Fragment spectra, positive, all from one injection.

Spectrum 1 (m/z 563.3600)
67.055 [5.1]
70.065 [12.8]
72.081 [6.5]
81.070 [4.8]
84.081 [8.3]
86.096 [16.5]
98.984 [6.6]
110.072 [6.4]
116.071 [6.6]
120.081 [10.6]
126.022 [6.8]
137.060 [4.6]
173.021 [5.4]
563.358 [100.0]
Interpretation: Low-mass fragments fit 120.081 C8H10N+, 116.071 C5H10NO2+, 86.096 C5H12N+, 84.081 C5H10N+, 81.070 C6H9+, 72.081 C4H10N+, 70.065 C4H8N+, 67.055 C5H7+. Commonly read as 120.081 (phenylalanine immonium), 86.096 (leucine or isoleucine immonium), 84.081 (lysine or pipecolate immonium), though other structures fit. No confident formula. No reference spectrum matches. RT = 3.3 min

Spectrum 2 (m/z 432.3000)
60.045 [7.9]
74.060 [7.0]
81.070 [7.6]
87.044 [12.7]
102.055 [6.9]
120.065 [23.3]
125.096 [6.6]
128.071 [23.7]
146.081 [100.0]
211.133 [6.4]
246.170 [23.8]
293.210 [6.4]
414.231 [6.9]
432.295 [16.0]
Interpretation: Low-mass fragments fit 146.081 C6H12NO3+, 120.065 C4H10NO3+, 102.055 C4H8NO2+, 87.044 C4H7O2+, 81.070 C6H9+, 74.060 C3H8NO+, 60.045 C2H6NO+. No confident formula. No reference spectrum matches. RT = 3.3 min

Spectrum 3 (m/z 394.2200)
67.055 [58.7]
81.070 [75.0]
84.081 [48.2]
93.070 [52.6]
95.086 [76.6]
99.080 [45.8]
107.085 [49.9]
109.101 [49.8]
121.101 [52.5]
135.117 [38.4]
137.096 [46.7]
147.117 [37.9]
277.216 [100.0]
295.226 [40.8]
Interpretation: Best ion formula, uncertain: C21H32NO6+. This scan alone may not settle the call. Confidence 0.68. RT = 3.3 min.
Peak formulas, by exact mass: m/z 67.055 C5H7+; m/z 81.070 C6H9+; m/z 93.070 C7H9+; m/z 95.086 C7H11+; m/z 99.080 C6H11O+; m/z 107.085 C8H11+; m/z 109.101 C8H13+; m/z 135.117 C10H15+; m/z 137.096 C9H13O+; m/z 147.117 C11H15+; m/z 277.216 C18H29O2+; m/z 295.226 C18H31O3+ loss of C3HNO3

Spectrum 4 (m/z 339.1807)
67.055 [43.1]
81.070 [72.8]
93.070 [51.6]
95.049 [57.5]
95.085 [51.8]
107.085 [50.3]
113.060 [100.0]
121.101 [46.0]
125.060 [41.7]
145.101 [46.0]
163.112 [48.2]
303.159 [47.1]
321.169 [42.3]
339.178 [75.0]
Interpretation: Precursor loses H2O to 321.169, 2 H2O to 303.159. Low-mass fragments fit 145.101 C11H13+, 107.085 C8H11+, 95.085 C7H11+, 93.070 C7H9+, 81.070 C6H9+, 67.055 C5H7+. Formula candidates: C19H23N4O2+, score 0.31. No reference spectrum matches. RT = 3.3 min

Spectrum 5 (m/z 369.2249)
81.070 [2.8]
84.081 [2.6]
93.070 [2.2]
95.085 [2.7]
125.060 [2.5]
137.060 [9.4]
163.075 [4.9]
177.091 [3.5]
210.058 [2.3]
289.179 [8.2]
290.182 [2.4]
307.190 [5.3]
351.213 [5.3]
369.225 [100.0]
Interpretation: Precursor loses H2O to 351.213. Low-mass fragments fit 95.085 C7H11+, 93.070 C7H9+, 84.081 C5H10N+, 81.070 C6H9+. Commonly read as 84.081 (lysine or pipecolate immonium), though other structures fit. No confident formula. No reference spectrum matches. RT = 3.3 min

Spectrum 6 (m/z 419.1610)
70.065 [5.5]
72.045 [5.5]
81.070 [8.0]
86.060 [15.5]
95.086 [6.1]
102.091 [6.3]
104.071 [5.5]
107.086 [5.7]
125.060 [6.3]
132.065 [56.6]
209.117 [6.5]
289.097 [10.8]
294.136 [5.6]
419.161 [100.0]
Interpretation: Ion C19H28N2NaO5S+, likely [M+Na]+ of C19H28N2O5S; structure open. Another ion of the same compound would help confirm this. Confidence 0.79. RT = 3.3 min.
Peak formulas, by exact mass: m/z 70.065 C4H8N+; m/z 72.045 C3H6NO+; m/z 81.070 C6H9+; m/z 86.060 C4H8NO+; m/z 95.086 C7H11+; m/z 102.091 C5H12NO+; m/z 104.071 C4H10NO2+; m/z 107.086 C8H11+; m/z 125.060 C7H9O2+; m/z 132.065 C5H10NO3+; m/z 209.117 C12H17O3+; m/z 289.097 C13H18N2NaO2S+; m/z 294.136 C12H24NO5S+; m/z 419.161 C19H28N2NaO5S+ (precursor)

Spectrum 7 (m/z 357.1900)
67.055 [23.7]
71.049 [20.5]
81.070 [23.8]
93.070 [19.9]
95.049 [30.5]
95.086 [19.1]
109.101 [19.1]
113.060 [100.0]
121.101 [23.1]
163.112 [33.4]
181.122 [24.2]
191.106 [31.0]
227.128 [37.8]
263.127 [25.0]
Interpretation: Low-mass fragments fit 109.101 C8H13+, 95.086 C7H11+, 93.070 C7H9+, 81.070 C6H9+, 67.055 C5H7+. No confident formula. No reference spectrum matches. RT = 3.3 min

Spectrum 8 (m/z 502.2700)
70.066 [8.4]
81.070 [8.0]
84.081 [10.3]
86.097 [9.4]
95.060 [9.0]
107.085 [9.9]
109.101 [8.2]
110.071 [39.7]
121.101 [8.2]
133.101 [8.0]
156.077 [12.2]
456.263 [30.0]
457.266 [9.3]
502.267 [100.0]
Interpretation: Precursor loses CH2O2 to 456.263. Low-mass fragments fit 109.101 C8H13+, 107.085 C8H11+, 95.060 C5H7N2+, 86.097 C5H12N+, 84.081 C5H10N+, 81.070 C6H9+, 70.066 C4H8N+. Commonly read as 86.097 (leucine or isoleucine immonium), 84.081 (lysine or pipecolate immonium), 70.066 (proline immonium), though other structures fit. Formula candidates: C30H36N3O4+, score 0.23. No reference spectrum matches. RT = 3.3 min

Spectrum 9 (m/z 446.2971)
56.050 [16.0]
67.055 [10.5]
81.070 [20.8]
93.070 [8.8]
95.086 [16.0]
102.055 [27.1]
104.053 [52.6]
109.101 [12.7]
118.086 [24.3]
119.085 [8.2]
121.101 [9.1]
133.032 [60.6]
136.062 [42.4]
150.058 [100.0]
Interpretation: Low-mass fragments fit 118.086 C5H12NO2+, 109.101 C8H13+, 102.055 C4H8NO2+, 95.086 C7H11+, 93.070 C7H9+, 81.070 C6H9+, 67.055 C5H7+, 56.050 C3H6N+. No confident formula. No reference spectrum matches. RT = 3.3 min

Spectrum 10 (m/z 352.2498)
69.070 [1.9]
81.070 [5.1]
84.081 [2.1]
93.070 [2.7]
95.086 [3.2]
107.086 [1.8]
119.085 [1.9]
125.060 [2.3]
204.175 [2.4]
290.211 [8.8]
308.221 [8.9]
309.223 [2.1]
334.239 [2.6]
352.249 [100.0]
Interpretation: Best ion formula, uncertain: C20H34NO4+. Confidence 0.80. RT = 3.3 min.
Peak formulas, by exact mass: m/z 69.070 C5H9+; m/z 81.070 C6H9+; m/z 84.081 C5H10N+; m/z 93.070 C7H9+; m/z 95.086 C7H11+; m/z 107.086 C8H11+; m/z 119.085 C9H11+; m/z 125.060 C7H9O2+; m/z 204.175 C14H22N+; m/z 290.211 C18H28NO2+ loss of C2H6O2; m/z 308.221 C18H30NO3+ loss of C2H4O; m/z 334.239 C20H32NO3+ loss of H2O; m/z 352.249 C20H34NO4+ (precursor)

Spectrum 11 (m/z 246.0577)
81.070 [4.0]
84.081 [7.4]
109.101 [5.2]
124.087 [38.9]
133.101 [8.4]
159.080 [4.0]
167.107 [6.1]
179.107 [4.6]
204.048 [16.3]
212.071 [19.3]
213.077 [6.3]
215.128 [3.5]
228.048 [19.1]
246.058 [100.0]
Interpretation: Ion C13H12NO2S+, likely [M+H]+ of C13H11NO2S; structure open. RT = 3.3 min

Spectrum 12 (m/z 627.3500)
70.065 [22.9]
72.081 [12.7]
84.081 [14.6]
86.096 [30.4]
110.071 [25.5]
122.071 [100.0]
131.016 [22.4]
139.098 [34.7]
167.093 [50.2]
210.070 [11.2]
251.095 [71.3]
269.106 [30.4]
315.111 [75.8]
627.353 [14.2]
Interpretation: Low-mass fragments fit 86.096 C5H12N+, 84.081 C5H10N+, 72.081 C4H10N+, 70.065 C4H8N+. Commonly read as 86.096 (leucine or isoleucine immonium), 70.065 (proline immonium), though other structures fit. No confident formula. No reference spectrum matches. RT = 3.4 min

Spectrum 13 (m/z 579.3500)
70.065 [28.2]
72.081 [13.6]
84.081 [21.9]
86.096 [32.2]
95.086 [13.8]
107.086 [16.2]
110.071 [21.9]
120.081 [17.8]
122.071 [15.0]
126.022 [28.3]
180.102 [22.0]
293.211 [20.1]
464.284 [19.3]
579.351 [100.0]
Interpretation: Low-mass fragments fit 120.081 C8H10N+, 107.086 C8H11+, 95.086 C7H11+, 86.096 C5H12N+, 84.081 C5H10N+, 72.081 C4H10N+, 70.065 C4H8N+. Commonly read as 120.081 (phenylalanine immonium), 86.096 (leucine or isoleucine immonium), 84.081 (lysine or pipecolate immonium), though other structures fit. No confident formula. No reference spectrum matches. RT = 3.4 min

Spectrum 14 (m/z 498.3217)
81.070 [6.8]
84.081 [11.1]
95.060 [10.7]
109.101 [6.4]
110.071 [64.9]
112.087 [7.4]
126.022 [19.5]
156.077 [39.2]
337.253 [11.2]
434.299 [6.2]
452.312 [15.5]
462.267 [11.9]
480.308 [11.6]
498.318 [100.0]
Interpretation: Low-mass fragments fit 109.101 C8H13+, 95.060 C5H7N2+, 84.081 C5H10N+, 81.070 C6H9+. Commonly read as 84.081 (lysine or pipecolate immonium), though other structures fit. No confident formula. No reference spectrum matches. RT = 3.4 min

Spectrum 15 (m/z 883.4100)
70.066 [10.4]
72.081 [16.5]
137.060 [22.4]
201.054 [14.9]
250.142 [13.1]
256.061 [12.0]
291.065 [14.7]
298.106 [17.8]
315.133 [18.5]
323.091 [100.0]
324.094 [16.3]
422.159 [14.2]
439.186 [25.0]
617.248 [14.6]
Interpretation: Low-mass fragments fit 72.081 C4H10N+, 70.066 C4H8N+. No confident formula. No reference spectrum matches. RT = 3.4 min

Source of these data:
Organism: Mus musculus
Mass spectrometer: Q Exactive
Study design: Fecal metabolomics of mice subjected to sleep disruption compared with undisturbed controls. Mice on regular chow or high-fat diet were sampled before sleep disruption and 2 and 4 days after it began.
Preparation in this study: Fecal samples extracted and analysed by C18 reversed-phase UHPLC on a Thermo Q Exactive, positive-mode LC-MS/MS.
Time: before sleep disruption
Treatment: control (no sleep disruption)
Strain: C57BL/6N
Medium: regular chow diet
Latitude and longitude as deposited: 42.06 N, 87.67 W
Material: feces
Method: C18 RP UHPLC, Q Exactive, positive mode
Study: ONR MouseStudy
Keywords: Sleep Disruption
